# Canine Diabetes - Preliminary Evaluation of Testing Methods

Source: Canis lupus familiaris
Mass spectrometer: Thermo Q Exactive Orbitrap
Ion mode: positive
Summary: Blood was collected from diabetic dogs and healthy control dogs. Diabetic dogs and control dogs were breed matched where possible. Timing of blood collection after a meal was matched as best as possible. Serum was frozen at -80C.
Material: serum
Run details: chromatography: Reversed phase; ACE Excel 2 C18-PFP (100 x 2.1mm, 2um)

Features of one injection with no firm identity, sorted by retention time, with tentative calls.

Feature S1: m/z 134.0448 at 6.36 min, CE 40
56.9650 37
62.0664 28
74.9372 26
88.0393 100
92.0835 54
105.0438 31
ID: Ion C4H8NO4+, likely [M+H]+ of C4H7NO4; structure open. Much of the strong signal is not assigned to this ion.

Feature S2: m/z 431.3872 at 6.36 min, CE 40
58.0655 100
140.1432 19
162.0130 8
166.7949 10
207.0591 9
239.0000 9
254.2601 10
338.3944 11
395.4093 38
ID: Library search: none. No confident formula.

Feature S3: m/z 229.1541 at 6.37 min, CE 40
58.0655 12 C3H8N+
59.0731 2
60.0810 11 C3H10N+
70.0652 58 C4H8N+
96.0805 4 C6H10N+
114.0546 7 C5H8NO2+
114.0914 4 C6H12NO+
124.0757 4 C7H10NO+
142.0861 44 C7H12NO2+ (C4H9NO lost)
229.1548 100 C11H21N2O3+ precursor
ID: Tentatively Tmap, CC(C(=O)N1CCCC1C(=O)[O-])[N+](C)(C)C (C11H21N2O3, [M]+). (p = 0.69).
Candidates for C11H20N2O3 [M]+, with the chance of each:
  Tmap, CC(C(=O)N1CCCC1C(=O)[O-])[N+](C)(C)C, p=0.69
  none of these, p=0.31

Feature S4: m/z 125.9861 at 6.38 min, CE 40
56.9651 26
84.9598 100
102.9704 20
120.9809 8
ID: Probably not a sample metabolite as such: calcium adduct ion, CaC3H4NO2+. (p = 0.65)

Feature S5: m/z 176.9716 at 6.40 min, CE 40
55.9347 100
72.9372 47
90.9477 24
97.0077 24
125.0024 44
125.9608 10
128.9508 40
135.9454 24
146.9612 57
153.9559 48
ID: Reads as inorganic or metal-containing ion. (p = 0.80)

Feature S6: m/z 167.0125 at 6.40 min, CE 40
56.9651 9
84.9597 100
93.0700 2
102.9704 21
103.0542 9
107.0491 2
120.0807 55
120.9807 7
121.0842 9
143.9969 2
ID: Probably not a sample metabolite as such: calcium adduct ion, CaC5H7N2O2+. (p = 0.86)

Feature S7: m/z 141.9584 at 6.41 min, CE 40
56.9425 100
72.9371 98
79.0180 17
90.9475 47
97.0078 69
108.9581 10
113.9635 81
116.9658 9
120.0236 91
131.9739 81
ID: Reads as inorganic or metal-containing ion. (p = 0.80)

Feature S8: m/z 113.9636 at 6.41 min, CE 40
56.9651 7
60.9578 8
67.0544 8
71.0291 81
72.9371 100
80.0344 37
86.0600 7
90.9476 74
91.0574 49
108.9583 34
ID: Probably not a sample metabolite as such: iron adduct ion, FeC2H4NO+. (p = 0.97)

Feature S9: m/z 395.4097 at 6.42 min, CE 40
56.0483 6
58.0655 100 C3H8N+
108.9251 5
140.0686 12
140.1433 29 C9H18N+
395.4098 35 C24H51N4+ precursor
ID: [M+H]+ of C24H50N4; a weak lead is HALS: 61260-55-7, CC1(C)CC(NCCCCCCNC2CC(C)(C)NC(C)(C)C2)CC(C)(C)N1 or something close to it. (p = 0.51).
Candidates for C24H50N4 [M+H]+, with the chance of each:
  HALS: 61260-55-7, CC1(C)CC(NCCCCCCNC2CC(C)(C)NC(C)(C)C2)CC(C)(C)N1, p=0.23
  none of these, p=0.77

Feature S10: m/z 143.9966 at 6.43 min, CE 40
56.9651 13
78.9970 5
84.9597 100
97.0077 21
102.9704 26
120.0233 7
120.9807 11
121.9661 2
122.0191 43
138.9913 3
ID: Reads as inorganic or metal-containing ion. A better scan would help confirm this. (p = 0.78)

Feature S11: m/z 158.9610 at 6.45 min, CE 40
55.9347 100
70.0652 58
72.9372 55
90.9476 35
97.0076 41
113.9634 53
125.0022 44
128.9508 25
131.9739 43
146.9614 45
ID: Probably not a sample metabolite as such: iron adduct ion, FeC3H5NO3+. (p = 0.97)

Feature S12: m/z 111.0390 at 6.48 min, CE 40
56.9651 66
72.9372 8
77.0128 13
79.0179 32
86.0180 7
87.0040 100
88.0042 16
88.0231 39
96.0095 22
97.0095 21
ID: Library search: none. No confident formula.

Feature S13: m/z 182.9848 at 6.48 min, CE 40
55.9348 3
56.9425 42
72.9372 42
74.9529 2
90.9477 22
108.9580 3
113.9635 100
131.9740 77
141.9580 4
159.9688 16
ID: Reads as inorganic or metal-containing ion. (p = 0.80)

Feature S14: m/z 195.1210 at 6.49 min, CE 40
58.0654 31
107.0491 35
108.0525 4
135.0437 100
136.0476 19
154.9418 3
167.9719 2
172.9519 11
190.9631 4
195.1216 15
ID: Tentatively (4-carboxyphenyl)methyl-trimethylazanium, C[N+](C)(C)Cc1ccc(C(=O)O)cc1 (C11H16NO2, [M]+). What was isolated is the M+1 isotope of that ion. (p = 0.52)

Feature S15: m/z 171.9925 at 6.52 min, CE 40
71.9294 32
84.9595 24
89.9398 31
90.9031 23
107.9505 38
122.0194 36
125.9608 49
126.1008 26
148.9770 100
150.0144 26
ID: Reads as inorganic or metal-containing ion. (p = 0.80)
